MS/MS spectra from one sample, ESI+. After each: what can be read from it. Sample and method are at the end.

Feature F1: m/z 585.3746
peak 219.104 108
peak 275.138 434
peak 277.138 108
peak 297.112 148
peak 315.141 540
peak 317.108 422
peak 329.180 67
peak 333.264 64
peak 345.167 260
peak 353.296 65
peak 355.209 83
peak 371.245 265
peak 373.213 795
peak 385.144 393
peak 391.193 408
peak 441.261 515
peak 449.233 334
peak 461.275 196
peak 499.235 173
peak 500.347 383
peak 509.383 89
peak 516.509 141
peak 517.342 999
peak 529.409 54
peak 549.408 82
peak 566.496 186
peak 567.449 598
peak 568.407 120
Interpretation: Ion formula probably C35H53O7+. This scan alone may not settle the call. Some main peaks are unassigned, so the spectrum may be mixed. Observed at 10.7 min.

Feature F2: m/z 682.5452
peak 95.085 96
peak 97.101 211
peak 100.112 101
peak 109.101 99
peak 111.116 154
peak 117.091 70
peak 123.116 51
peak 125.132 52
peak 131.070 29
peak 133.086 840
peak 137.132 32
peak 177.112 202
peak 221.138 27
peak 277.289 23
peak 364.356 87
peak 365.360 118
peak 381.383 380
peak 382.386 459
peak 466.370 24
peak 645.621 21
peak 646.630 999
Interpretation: Likely inorganic or metal-containing ion. This scan alone may not settle the call. Estimated probability 0.78. Observed at 10.7 min.

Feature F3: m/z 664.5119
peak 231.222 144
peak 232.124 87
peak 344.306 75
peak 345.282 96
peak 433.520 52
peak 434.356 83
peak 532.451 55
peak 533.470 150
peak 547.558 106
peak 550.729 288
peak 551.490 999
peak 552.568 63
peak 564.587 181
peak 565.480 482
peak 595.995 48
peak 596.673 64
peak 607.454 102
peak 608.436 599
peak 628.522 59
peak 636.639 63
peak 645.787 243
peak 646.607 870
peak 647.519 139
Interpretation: Ion formula probably C39H70NO7+. This scan alone may not settle the call. Observed at 10.7 min.

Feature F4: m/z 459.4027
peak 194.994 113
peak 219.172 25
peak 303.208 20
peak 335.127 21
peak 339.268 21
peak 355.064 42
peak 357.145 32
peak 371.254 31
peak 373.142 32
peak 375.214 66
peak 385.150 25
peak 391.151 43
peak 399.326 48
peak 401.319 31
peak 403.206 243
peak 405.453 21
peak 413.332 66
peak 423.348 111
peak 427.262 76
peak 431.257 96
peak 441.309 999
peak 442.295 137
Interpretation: Ion formula probably C27H55O5+. This scan alone may not settle the call. Some main peaks are unassigned, so the spectrum may be mixed. Observed at 10.7 min.

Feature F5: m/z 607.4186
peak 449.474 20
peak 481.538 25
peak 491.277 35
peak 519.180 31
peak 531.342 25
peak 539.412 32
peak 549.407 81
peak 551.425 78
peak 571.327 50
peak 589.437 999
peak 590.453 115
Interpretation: Ion formula probably C35H59O8+. This scan alone may not settle the call. Some main peaks are unassigned, so the spectrum may be mixed. Observed at 10.8 min.

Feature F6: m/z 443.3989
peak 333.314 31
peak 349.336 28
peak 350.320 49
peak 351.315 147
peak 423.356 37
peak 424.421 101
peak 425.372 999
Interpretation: Ion formula probably C27H53O4+. The selected precursor is its M+2 isotope peak. Observed at 10.8 min.

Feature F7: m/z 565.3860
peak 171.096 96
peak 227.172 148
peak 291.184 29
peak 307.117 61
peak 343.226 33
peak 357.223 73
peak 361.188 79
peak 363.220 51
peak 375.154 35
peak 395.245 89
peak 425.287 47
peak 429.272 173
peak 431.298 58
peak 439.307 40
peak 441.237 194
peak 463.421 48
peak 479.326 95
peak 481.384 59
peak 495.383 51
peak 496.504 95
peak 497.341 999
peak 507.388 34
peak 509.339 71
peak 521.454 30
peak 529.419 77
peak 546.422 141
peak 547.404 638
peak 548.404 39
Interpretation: Ion formula probably C36H53O5+. This scan alone may not settle the call. Observed at 10.8 min.

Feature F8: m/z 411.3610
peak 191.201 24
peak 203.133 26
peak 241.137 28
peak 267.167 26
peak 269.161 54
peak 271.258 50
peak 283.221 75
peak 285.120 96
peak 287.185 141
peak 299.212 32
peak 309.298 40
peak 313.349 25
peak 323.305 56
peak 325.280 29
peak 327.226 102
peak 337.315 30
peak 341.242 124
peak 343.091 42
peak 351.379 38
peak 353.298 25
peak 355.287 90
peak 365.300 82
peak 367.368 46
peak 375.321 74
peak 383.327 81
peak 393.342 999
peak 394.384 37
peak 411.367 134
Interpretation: Ion formula probably C29H47O+. This scan alone may not settle the call. Some main peaks are unassigned, so the spectrum may be mixed. Observed at 10.9 min.

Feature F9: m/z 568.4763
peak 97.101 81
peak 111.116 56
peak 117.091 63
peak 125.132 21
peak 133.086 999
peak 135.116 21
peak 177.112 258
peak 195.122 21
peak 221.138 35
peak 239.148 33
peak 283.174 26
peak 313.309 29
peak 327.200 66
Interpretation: Tentatively CCCCCCCCCCCCCCCCOCCOCCOCCOCCOCCOCCOCCO or a related isomer (C30H62O8, [M+NH4]+). Class: Organooxygen compounds. Estimated probability 0.64. Observed at 10.9 min.
Annotated peaks: 327.200 C14H31O8+ | 117.091 C6H13O2+ | 111.116 C8H15+ | 97.101 C7H13+
Possible structures for C30H62O8 [M+NH4]+ (probability): 0.64 CCCCCCCCCCCCCCCCOCCOCCOCCOCCOCCOCCOCCO | 0.36 something else

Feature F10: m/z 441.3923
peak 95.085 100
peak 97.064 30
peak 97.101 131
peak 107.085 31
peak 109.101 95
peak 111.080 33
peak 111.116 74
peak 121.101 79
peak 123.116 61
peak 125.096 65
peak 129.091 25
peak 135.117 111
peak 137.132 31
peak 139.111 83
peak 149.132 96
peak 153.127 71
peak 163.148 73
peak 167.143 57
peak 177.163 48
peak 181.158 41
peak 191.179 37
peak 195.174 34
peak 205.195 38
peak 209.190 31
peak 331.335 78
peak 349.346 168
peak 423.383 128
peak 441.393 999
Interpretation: A weak lead: MG 24:1, C27H52O4, [M+H]+. Estimated probability 0.67. Observed at 11.0 min.
Annotated peaks: 441.393 C27H53O4+ (precursor) | 423.383 C27H51O3+ | 349.346 C24H45O+ | 331.335 C24H43+ | 209.190 C14H25O+ | 205.195 C15H25+ | 195.174 C13H23O+ | 191.179 C14H23+ | 181.158 C12H21O+ | 177.163 C13H21+ | 167.143 C11H19O+ | 163.148 C12H19+ | 153.127 C10H17O+ | 149.132 C11H17+ | 139.111 C9H15O+ | 137.132 C10H17+ | 135.117 C10H15+ | 129.091 C7H13O2+ | 125.096 C8H13O+ | 123.116 C9H15+ | 121.101 C9H13+ | 111.116 C8H15+ | 111.080 C7H11O+ | 109.101 C8H13+ | 107.085 C8H11+ | 97.101 C7H13+ | 97.064 C6H9O+ | 95.085 C7H11+

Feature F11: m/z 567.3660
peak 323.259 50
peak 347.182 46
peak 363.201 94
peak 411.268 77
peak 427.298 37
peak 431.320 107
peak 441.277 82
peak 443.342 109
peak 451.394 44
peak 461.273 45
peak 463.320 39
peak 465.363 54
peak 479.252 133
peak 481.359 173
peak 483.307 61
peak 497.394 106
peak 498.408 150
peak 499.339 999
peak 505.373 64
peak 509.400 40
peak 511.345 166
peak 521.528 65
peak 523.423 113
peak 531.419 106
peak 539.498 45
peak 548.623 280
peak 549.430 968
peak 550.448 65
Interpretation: Ion formula probably C35H51O6+. This scan alone may not settle the call. Some main peaks are unassigned, so the spectrum may be mixed. Observed at 11.0 min.

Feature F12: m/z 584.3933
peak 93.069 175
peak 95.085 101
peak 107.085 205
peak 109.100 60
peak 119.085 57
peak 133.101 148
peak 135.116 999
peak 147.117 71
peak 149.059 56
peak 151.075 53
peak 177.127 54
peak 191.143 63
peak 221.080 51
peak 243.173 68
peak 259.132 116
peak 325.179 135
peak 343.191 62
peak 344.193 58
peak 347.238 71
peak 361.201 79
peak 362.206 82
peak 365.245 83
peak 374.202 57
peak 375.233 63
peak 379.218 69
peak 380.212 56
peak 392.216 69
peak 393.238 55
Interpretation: Ion formula probably C35H54NO6+. This ion alone may not settle the call. Estimated probability 0.54. Observed at 11.0 min.
Annotated peaks: 365.245 C25H33O2+ | 361.201 C21H29O5+ | 343.191 C21H27O4+ | 325.179 C21H25O3+ | 259.132 C16H19O3+ | 243.173 C17H23O+ | 221.080 C12H13O4+ | 191.143 C13H19O+ | 177.127 C12H17O+ | 151.075 C9H11O2+ | 149.059 C9H9O2+ | 147.117 C11H15+ | 135.116 C10H15+ | 133.101 C10H13+ | 119.085 C9H11+ | 109.100 C8H13+ | 107.085 C8H11+ | 95.085 C7H11+ | 93.069 C7H9+

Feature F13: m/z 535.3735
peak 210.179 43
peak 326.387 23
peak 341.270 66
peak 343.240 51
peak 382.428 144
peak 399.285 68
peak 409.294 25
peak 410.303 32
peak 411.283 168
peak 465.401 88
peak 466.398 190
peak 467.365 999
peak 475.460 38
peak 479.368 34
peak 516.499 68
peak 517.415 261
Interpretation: Ion formula probably C35H51O4+. This scan alone may not settle the call. Observed at 11.0 min.

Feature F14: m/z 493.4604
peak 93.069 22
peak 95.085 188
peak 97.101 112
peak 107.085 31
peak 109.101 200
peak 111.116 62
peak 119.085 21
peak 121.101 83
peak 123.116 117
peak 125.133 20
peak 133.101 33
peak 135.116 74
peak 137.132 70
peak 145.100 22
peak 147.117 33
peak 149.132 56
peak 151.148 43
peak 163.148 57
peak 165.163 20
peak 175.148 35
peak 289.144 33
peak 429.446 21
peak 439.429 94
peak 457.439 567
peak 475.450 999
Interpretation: A weak lead: FA 32:2;O, C32H60O3, [M+H]+. Estimated probability 0.80. Observed at 11.1 min.
Annotated peaks: 475.450 C32H59O2+ | 457.439 C32H57O+ | 439.429 C32H55+ | 163.148 C12H19+ | 151.148 C11H19+ | 149.132 C11H17+ | 137.132 C10H17+ | 135.116 C10H15+ | 123.116 C9H15+ | 121.101 C9H13+ | 111.116 C8H15+ | 109.101 C8H13+ | 97.101 C7H13+ | 95.085 C7H11+

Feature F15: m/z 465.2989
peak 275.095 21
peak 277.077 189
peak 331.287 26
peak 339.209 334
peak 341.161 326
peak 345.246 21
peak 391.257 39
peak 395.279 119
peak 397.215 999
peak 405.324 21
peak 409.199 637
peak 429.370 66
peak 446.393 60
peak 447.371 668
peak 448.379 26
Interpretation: Ion formula probably C30H41O4+. This scan alone may not settle the call. Some main peaks are unassigned, so the spectrum may be mixed. Observed at 11.1 min.

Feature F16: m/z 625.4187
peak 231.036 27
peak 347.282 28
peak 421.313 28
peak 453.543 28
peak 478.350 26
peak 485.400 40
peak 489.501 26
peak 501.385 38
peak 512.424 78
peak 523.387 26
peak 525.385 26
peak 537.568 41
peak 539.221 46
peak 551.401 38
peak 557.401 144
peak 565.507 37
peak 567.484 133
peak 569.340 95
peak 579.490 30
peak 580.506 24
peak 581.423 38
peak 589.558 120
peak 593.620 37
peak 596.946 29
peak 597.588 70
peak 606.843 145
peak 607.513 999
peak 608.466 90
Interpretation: Ion formula probably C37H57N2O6+. This scan alone may not settle the call. Some main peaks are unassigned, so the spectrum may be mixed. Observed at 11.1 min.

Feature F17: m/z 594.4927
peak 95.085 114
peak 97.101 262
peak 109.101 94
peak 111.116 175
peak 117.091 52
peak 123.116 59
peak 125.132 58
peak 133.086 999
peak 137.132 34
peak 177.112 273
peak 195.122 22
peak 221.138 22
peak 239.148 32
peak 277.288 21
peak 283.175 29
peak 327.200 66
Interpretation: Tentatively CCCCCCCCC=CCCCCCCCCOCCOCCOCCOCCOCCOCCOCCO or a related isomer (C32H64O8, [M+NH4]+). Estimated probability 0.58. Observed at 11.1 min.
Annotated peaks: 327.200 C14H31O8+ | 125.132 C9H17+ | 123.116 C9H15+ | 117.091 C6H13O2+ | 111.116 C8H15+ | 109.101 C8H13+ | 97.101 C7H13+ | 95.085 C7H11+
Possible structures for C32H64O8 [M+NH4]+ (probability): 0.58 CCCCCCCCC=CCCCCCCCCOCCOCCOCCOCCOCCOCCOCCO | 0.42 something else

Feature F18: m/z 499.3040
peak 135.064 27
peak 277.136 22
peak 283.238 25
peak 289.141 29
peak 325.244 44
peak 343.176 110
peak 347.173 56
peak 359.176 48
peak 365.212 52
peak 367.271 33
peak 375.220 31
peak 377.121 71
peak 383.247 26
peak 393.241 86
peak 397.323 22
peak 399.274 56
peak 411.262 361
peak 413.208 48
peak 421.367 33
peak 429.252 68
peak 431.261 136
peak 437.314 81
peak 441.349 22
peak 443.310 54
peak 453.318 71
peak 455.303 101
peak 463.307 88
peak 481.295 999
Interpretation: C30H43O6+; most likely C30H42O6 as [M+H]+. No structure assigned. This scan alone may not settle the call. Estimated probability 0.82. Observed at 11.1 min.
Annotated peaks: 481.295 C30H41O5+ | 399.274 C22H39O6+ | 393.241 C26H33O3+

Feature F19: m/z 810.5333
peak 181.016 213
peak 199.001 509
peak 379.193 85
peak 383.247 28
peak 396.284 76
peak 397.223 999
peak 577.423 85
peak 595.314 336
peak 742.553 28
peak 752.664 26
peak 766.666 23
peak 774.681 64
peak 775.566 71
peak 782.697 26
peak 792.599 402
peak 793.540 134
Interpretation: The ion is C44H76NO12+. This scan alone may not settle the call. Observed at 11.2 min.

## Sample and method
Source given for the study: soil microbial community
Acquired on: LTQ Orbitrap Velos Pro
Method: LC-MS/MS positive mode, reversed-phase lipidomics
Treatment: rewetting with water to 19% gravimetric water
Time: 90 min after wet-up
Material: arid grassland soil
Dataset: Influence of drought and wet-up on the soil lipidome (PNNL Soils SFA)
Tags: soil lipidomics, drought, wet-up
MassIVE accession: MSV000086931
